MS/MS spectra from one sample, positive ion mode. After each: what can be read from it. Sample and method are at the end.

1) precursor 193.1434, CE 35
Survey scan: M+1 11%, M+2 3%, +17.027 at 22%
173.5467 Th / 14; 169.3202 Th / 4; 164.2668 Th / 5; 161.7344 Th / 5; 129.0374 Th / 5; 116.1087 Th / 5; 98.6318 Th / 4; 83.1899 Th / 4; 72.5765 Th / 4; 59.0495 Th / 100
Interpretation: Composition C9H21O4+; not identified further. (p = 0.90). Elutes at 17.3 min.
Fragment ions: 59.0495 C3H7O+ (loss of C6H14O3)

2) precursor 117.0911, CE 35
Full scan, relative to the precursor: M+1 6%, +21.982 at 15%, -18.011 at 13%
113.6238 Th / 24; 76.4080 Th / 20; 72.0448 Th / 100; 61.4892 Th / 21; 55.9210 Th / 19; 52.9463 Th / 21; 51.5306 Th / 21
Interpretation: Likely formula C6H12O2 ([M+H]+, ion C6H13O2+). Much of the strong signal is not assigned to this ion. Elutes at 17.2 min.

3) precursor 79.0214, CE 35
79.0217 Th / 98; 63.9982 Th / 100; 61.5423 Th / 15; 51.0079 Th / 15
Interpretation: [M+H]+ of C2H6OS, probably Dimethyl sulfoxide, C[S+](C)[O-]. This scan alone may not settle the call. (p = 0.84). Elutes at 17.4 min.
Structure candidates for C2H6OS [M+H]+, most likely first: Dimethyl sulfoxide, C[S+](C)[O-], p=0.84; something else, p=0.16

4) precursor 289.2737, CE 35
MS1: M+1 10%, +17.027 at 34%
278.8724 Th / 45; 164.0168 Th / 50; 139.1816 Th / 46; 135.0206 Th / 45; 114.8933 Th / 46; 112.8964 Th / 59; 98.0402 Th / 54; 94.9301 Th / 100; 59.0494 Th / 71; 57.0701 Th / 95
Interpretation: Best ion formula, uncertain: C17H37O3+. This scan alone may not settle the call. Much of the strong signal is not assigned to this ion. Elutes at 17.4 min.

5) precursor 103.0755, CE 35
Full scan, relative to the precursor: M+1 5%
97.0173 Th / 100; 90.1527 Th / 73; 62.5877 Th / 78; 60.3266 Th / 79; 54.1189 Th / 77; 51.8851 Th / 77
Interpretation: Composition C5H11O2+; not identified further. This scan alone may not settle the call. Much of the strong signal is not assigned to this ion. Elutes at 17.4 min.

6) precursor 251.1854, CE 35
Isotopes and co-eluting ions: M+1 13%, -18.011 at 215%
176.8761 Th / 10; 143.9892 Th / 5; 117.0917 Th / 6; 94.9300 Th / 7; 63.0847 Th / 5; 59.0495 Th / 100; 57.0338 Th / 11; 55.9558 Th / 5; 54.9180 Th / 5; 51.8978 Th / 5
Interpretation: Likely formula C12H26O5 ([M+H]+, ion C12H27O5+). Class: Organooxygen compounds. This scan alone may not settle the call. (p = 0.93). Elutes at 17.2 min.
Structure candidates for C12H26O5 [M+H]+, most likely first: Tetrapropylene glycol, CC(O)COC(C)COC(C)COC(C)CO, p=0.48; CC(O)COCC(C)OC(C)COCC(C)O, p=0.06; 1-[2-[2-(2-hydroxypropoxy)propoxy]propoxy]propan-2-ol, CC(O)COCC(C)OCC(C)OCC(C)O, p=0.05; 3-[3-[3-(3-hydroxypropoxy)propoxy]propoxy]propan-1-ol, OCCCOCCCOCCCOCCCO, p=0.03; something else, p=0.38
Fragment ions: 57.0338 C3H5O+ (loss of C9H22O4); 59.0495 C3H7O+ (loss of C9H20O4); 117.0917 C6H13O2+ (loss of C6H14O3)

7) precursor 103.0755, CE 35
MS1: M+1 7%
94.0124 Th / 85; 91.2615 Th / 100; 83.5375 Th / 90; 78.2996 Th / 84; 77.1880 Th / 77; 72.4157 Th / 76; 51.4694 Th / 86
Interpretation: Best ion formula, uncertain: C5H11O2+. Possibly formed in the source. Much of the strong signal is not assigned to this ion. Elutes at 17.2 min.

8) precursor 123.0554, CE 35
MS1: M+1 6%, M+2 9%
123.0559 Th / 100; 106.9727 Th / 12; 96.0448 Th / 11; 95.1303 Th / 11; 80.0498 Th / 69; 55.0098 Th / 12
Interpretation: Tentatively Isonicotinamide, NC(=O)c1ccncc1 or a related isomer (C6H6N2O, [M+H]+). (p = 0.53). Elutes at 17.4 min.
Structure candidates for C6H6N2O [M+H]+, most likely first: Nicotinamide, NC(=O)c1cccnc1, p=0.30; Isonicotinamide, NC(=O)c1ccncc1, p=0.30; 4H-pyrrolo[1,2-e][1,2,5]oxadiazine, C1=NOc2cccn2C1, p=0.03; something else, p=0.37
Fragment ions: 80.0498 C5H6N+ (loss of HNCO); 96.0448 C5H6NO+ (loss of HCN); 123.0559 C6H7N2O+ (precursor)

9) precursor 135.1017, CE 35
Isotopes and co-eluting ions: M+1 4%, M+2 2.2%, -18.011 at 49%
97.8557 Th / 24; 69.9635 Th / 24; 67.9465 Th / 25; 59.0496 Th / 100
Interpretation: Likely formula C6H14O3 ([M+H]+, ion C6H15O3+). (p = 0.83). Elutes at 17.4 min.
Structure candidates for C6H14O3 [M+H]+, most likely first: 1,2,6-Hexanetriol, OCCCCC(O)CO, p=0.35; Diglyme, COCCOCCOC, p=0.19; poly(propylene glycol) macromolecule, CC(O)COC(C)CO, p=0.08; something else, p=0.38
Fragment ions: 59.0496 C3H7O+ (loss of C3H8O2)

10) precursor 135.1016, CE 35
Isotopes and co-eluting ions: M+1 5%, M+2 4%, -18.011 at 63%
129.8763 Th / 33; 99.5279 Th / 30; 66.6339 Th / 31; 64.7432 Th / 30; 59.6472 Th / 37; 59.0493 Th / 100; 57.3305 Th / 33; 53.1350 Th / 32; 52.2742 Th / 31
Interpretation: Composition C6H15O3+; not identified further. This scan alone may not settle the call. Much of the strong signal is not assigned to this ion. Elutes at 17.3 min.

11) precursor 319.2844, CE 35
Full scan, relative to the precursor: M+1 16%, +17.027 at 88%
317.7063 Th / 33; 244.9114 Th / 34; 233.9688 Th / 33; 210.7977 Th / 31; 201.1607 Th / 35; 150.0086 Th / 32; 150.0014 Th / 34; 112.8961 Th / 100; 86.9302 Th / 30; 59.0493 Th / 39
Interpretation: Best ion formula, uncertain: C18H39O4+. This ion alone may not settle the call. Much of the strong signal is not assigned to this ion. Elutes at 17.3 min.

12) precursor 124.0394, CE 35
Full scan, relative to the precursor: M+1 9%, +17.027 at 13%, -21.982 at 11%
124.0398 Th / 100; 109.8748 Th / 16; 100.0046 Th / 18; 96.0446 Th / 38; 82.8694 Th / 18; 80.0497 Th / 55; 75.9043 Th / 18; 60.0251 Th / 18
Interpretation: Tentatively nicotinic acid, O=C(O)c1cccnc1 (C6H5NO2, [M+H]+). Class: Pyridines and derivatives. (p = 0.61). Elutes at 17.1 min.
Structure candidates for C6H5NO2 [M+H]+, most likely first: nicotinic acid, O=C(O)c1cccnc1, p=0.61; Isonicotinic acid, O=C(O)c1ccncc1, p=0.26; something else, p=0.13
Fragment ions: 80.0497 C5H6N+ (loss of CO2); 96.0446 C5H6NO+ (loss of CO); 124.0398 C6H6NO2+ (precursor)

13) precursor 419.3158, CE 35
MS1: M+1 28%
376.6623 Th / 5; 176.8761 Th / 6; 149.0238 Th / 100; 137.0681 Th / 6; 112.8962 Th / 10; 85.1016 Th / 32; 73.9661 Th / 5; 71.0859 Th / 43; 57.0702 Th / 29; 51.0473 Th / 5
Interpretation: Candidate ion formulas, none certain: C26H43O4+ (score 0.82, explains 62%). Top candidate: [M+H]+ of C26H42O4. Assuming C26H43O4+: peaks explained: 149.0238 C8H5O3+, 85.1016 C6H13+, 71.0859 C5H11+, 57.0702 C4H9+. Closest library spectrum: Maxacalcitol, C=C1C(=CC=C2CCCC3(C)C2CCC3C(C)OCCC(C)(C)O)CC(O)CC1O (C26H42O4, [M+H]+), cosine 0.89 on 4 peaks; too weak to name it. Elutes at 17.2 min.

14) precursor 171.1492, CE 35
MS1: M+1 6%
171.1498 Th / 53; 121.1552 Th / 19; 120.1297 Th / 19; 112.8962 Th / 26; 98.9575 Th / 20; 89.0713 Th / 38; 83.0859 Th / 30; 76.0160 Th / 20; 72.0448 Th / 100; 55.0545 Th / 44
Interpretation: Tentatively 3-Cyclohexyl-1,1-dimethylurea, CN(C)C(=O)NC1CCCCC1 (C9H18N2O, [M+H]+). (p = 0.57). Elutes at 17.1 min.
Structure candidates for C9H18N2O [M+H]+, most likely first: 3-Cyclohexyl-1,1-dimethylurea, CN(C)C(=O)NC1CCCCC1, p=0.57; N,N,4,4,6-pentamethyl-5,6-dihydro-1,3-oxazin-2-amine, CC1CC(C)(C)N=C(N(C)C)O1, p=0.05; something else, p=0.38
Fragment ions: 55.0545 C4H7+ (loss of C5H12N2O); 72.0448 C3H6NO+ (loss of C6H13N); 83.0859 C6H11+ (loss of C3H8N2O); 89.0713 C3H9N2O+ (loss of C6H10); 171.1498 C9H19N2O+ (precursor)

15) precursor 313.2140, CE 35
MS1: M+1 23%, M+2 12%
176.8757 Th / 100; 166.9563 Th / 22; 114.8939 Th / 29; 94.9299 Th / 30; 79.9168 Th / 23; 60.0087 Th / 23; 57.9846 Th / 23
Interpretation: Composition C16H34KO3+; not identified further. This ion alone may not settle the call. Much of the strong signal is not assigned to this ion. Elutes at 17.4 min.

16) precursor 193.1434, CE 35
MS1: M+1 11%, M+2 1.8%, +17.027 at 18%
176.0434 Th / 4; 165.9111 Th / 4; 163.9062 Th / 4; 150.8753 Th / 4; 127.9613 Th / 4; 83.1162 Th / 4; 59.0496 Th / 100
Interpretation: Best ion formula, uncertain: C9H21O4+. (p = 0.73). Elutes at 17.4 min.
Fragment ions: 59.0496 C3H7O+ (loss of C6H14O3)

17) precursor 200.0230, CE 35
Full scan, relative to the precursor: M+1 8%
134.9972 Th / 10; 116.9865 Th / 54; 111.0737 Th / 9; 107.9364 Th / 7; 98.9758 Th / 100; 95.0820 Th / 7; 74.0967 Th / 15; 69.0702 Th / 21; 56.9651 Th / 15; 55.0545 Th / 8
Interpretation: Reads as inorganic or metal-containing ion. (p = 0.80). Elutes at 17.3 min.

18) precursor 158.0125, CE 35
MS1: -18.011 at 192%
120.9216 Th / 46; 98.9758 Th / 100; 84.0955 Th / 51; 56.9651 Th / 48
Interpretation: Reads as inorganic or metal-containing ion. (p = 0.65). Elutes at 17.3 min.

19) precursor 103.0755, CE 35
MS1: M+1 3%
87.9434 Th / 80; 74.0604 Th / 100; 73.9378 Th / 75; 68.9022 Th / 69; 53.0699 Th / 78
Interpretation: Likely formula C5H10O2 ([M+H]+, ion C5H11O2+). Much of the strong signal is not assigned to this ion. Elutes at 17.3 min.

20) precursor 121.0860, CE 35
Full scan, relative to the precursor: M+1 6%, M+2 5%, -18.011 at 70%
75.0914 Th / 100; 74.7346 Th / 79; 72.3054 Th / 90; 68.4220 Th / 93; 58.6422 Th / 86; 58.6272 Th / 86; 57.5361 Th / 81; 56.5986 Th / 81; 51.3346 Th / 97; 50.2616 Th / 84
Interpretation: Best ion formula, uncertain: C5H13O3+. This scan alone may not settle the call. Much of the strong signal is not assigned to this ion. Elutes at 17.4 min.

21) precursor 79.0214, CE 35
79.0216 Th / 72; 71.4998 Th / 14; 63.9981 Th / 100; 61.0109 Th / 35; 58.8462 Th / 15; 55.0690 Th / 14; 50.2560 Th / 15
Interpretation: Likely formula C2H6OS ([M+H]+, ion C2H7OS+). (p = 0.77). Elutes at 17.3 min.
Structure candidates for C2H6OS [M+H]+, most likely first: Dimethyl sulfoxide, C[S+](C)[O-], p=0.14; 2-Mercaptoethanol, OCCS, p=0.03; something else, p=0.83
Fragment ions: 61.0109 C2H5S+ (loss of H2O); 79.0216 C2H7OS+ (precursor)

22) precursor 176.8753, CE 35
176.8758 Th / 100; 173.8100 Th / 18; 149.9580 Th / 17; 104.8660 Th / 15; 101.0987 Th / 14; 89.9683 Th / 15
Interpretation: Reads as inorganic or metal-containing ion. (p = 0.65). Elutes at 17.1 min.

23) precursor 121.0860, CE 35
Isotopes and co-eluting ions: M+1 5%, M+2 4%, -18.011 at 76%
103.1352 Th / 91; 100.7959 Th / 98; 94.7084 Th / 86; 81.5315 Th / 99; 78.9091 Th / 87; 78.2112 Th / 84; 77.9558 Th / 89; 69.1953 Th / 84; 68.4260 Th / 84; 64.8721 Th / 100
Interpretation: Likely formula C5H12O3 ([M+H]+, ion C5H13O3+). Much of the strong signal is not assigned to this ion. Elutes at 17.2 min.

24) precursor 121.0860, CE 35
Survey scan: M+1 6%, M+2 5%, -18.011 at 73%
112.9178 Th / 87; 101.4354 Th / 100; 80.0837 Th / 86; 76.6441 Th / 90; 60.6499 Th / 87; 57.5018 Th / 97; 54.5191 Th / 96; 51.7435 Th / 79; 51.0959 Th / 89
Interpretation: Best ion formula, uncertain: C5H13O3+. This scan alone may not settle the call. Much of the strong signal is not assigned to this ion. Elutes at 17.3 min.

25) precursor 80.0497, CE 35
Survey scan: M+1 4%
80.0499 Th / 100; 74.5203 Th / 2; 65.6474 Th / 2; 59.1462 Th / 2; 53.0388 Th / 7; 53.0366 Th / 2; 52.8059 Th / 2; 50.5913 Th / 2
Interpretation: Best ion formula, uncertain: C5H6N+. Elutes at 17.2 min.

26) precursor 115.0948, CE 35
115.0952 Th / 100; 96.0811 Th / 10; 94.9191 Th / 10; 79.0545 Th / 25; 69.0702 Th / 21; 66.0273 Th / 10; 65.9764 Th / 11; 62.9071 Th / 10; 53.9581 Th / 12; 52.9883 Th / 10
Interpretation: Composition C6H12NO+; not identified further. The selected precursor is its M+1 isotope peak. The spectrum may be mixed. Elutes at 17.4 min.

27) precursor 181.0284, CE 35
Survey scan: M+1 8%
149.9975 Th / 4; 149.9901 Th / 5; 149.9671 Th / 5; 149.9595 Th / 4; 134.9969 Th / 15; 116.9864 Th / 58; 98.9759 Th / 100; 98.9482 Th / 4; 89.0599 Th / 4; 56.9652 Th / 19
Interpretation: Reads as inorganic or metal-containing ion. (p = 0.80). Elutes at 17.2 min.

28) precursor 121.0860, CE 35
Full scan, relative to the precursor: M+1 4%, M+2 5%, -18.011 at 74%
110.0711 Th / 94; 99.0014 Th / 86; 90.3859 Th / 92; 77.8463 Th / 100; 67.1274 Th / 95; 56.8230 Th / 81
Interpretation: Composition C5H13O3+; not identified further. This scan alone may not settle the call. Much of the strong signal is not assigned to this ion. Elutes at 17.2 min.

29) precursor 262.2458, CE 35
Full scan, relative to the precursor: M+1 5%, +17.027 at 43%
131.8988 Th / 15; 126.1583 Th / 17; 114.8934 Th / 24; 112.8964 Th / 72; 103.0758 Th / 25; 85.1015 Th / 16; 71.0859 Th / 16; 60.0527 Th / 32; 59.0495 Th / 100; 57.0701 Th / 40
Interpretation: Likely formula C15H32O3 ([M+H]+, ion C15H33O3+). Class: Organooxygen compounds. The selected precursor is its M+1 isotope peak. (p = 0.90). Elutes at 17.2 min.

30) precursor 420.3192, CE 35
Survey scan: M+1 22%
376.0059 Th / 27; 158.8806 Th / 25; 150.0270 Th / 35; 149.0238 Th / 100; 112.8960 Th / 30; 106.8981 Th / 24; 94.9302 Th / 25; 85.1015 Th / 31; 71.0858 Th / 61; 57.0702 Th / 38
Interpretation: Composition C26H43O4+; not identified further. The selected precursor is its M+1 isotope peak. Elutes at 17.3 min.

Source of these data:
Sample origin: Vibrio cholerae
Acquired on: Thermo Fusion Orbitrap
Study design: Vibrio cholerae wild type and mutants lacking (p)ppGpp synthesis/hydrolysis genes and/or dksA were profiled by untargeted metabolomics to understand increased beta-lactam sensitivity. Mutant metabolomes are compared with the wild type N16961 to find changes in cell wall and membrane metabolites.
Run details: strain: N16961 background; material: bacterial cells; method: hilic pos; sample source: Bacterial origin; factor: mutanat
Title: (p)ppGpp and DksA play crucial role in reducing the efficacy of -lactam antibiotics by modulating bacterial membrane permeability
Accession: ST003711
